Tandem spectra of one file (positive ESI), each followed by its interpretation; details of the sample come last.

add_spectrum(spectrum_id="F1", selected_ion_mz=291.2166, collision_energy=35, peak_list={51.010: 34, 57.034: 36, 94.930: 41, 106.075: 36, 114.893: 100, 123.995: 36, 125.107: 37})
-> Ion formula probably C15H31O5+. This scan alone may not settle the call. Much of the strong signal is not assigned to this ion. RT = 20.8 min

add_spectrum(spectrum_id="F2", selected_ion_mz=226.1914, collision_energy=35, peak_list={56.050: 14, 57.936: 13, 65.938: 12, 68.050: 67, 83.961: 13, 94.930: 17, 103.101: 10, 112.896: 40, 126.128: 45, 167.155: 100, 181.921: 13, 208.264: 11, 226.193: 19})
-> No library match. Candidate ion formulas, none certain: C12H24N3O+ 0.55. Top candidate: [M+H]+ of C12H23N3O. If C12H24N3O+: assigned ions: 167.155 C10H19N2+, 126.128 C8H16N+, 68.050 C4H6N+, 56.050 C3H6N+. RT = 20.8 min

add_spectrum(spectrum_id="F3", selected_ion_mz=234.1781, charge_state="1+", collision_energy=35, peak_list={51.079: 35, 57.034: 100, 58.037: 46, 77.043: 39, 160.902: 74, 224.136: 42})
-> Ion formula C12H25O4+; adduct and structure open. The selected precursor is its M+1 isotope peak. RT = 20.8 min

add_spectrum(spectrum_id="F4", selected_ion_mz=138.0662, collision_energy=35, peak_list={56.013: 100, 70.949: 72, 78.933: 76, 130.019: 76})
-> C6H8N3O+; most likely C6H7N3O as [M+H]+. No structure assigned. Much of the strong signal is not assigned to this ion. RT = 20.8 min

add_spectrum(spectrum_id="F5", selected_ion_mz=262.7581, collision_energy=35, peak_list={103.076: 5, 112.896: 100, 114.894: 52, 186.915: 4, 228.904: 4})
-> Reads as inorganic or metal-containing ion. This scan alone may not settle the call. Estimated probability 0.78. RT = 20.8 min

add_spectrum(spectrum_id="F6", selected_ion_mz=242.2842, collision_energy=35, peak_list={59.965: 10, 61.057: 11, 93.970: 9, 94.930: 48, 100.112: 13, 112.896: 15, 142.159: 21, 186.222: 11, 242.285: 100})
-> Ion formula C16H36N+; adduct and structure open. RT = 20.8 min

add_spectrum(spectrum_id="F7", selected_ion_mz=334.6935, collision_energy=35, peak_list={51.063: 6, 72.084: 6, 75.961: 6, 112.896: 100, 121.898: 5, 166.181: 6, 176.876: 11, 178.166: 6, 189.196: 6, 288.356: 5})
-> Reads as inorganic or metal-containing ion. This scan alone may not settle the call. Estimated probability 0.78. RT = 20.8 min

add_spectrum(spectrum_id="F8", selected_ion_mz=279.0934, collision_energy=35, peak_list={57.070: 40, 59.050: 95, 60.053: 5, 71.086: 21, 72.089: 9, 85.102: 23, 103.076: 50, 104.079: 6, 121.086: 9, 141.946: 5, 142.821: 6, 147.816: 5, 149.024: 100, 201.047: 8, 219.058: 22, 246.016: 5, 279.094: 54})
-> Ion formula probably C18H16OP+. The spectrum may be mixed. RT = 20.8 min

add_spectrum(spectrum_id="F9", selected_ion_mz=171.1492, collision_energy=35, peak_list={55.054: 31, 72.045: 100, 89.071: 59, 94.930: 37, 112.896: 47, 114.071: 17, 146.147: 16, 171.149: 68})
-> Tentatively 3-Cyclohexyl-1,1-dimethylurea, CN(C)C(=O)NC1CCCCC1 (C9H18N2O, [M+H]+). Estimated probability 0.60. RT = 20.8 min.
Possible structures for C9H18N2O [M+H]+ (probability): 3-Cyclohexyl-1,1-dimethylurea, CN(C)C(=O)NC1CCCCC1 (0.60); N,N,4,4,6-pentamethyl-5,6-dihydro-1,3-oxazin-2-amine, CC1CC(C)(C)N=C(N(C)C)O1 (0.05); not listed (0.35)
Peak formulas, by exact mass: 171.149 precursor; 89.071 C3H9N2O+; 72.045 C3H6NO+; 55.054 C4H7+

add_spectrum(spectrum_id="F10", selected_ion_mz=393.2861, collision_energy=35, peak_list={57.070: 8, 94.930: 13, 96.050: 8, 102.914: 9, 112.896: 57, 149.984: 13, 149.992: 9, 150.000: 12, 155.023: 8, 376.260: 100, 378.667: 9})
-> Tentatively CC(C)(C)C(=O)Nc1cc(NC(=O)C(C)(C)C)cc(NC(=O)C(C)(C)C)c1 (C21H33N3O3, [M+NH4]+). This scan alone may not settle the call. Estimated probability 0.56. The spectrum may be mixed. RT = 20.8 min.
Possible structures for C21H33N3O3 [M+NH4]+ (probability): CC(C)(C)C(=O)Nc1cc(NC(=O)C(C)(C)C)cc(NC(=O)C(C)(C)C)c1 (0.56); not listed (0.44)
Peak formulas, by exact mass: 376.260 C21H34N3O3+; 57.070 C4H9+

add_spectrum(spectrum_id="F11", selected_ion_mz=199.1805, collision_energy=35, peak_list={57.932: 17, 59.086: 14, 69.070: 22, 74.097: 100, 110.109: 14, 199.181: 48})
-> Ion formula probably C11H23N2O+. Class: Carboxylic acids and derivatives. Estimated probability 0.71. RT = 20.8 min.
Peak formulas, by exact mass: 199.181 precursor; 74.097 C4H12N+; 69.070 C5H9+; 59.086 C4H11+

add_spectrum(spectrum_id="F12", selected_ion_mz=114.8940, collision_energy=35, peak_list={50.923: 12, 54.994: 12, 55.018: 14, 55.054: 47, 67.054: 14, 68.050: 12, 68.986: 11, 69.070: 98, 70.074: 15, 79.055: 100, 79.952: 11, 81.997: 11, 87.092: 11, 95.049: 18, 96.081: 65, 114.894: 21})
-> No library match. No confident formula. RT = 20.8 min

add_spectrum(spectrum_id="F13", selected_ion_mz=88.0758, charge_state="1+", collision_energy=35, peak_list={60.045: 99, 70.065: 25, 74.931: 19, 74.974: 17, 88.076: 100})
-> C4H10NO+; most likely C4H9NO as [M+H]+. No structure assigned. Estimated probability 0.83. RT = 20.8 min.
Possible structures for C4H9NO [M+H]+ (probability): N-ethylacetamide, CCNC(C)=O (0.30); Butyramide, CCCC(N)=O (0.13); [(2S,3S)-3-methylaziridin-2-yl]methanol, CC1NC1CO (in silico) (0.03); not listed (0.54)
Peak formulas, by exact mass: 88.076 precursor; 70.065 C4H8N+; 60.045 C2H6NO+

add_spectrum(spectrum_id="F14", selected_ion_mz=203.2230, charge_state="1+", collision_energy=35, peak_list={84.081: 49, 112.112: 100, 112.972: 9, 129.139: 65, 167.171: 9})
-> Ion formula C10H27N4+; adduct and structure open. Class: Organonitrogen compounds. Estimated probability 1.00. RT = 20.7 min.
Peak formulas, by exact mass: 129.139 C7H17N2+; 84.081 C5H10N+

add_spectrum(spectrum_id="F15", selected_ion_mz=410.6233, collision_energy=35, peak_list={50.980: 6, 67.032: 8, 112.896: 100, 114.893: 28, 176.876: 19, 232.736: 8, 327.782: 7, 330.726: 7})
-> Reads as inorganic or metal-containing ion. This scan alone may not settle the call. Estimated probability 0.78. RT = 20.8 min

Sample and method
Species: Vibrio cholerae
Acquired on: Thermo Fusion Orbitrap
Material: bacterial cells
Method: hilic pos
Strain: N16961 background
Data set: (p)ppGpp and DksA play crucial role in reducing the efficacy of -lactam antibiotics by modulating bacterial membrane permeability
